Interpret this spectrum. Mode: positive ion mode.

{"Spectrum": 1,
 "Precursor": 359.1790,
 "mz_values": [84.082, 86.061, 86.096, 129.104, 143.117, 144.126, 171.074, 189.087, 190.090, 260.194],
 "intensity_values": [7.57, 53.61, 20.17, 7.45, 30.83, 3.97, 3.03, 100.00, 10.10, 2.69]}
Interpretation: Fragments with one fitting formula: 86.096 C5H12N+, 86.061 C4H8NO+. Formula: undetermined. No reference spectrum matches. Eluted at 82 s.

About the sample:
MS platform: maXis
Sample: time: 72 h anaerobic incubation; method: polar C18 reverse phase, positive ESI, maXis Q-ToF; run type: medium control; medium: fecal culture medium with bile salts; strain: Propionibacterium acnes HL045PA1; extract: methanol
Study: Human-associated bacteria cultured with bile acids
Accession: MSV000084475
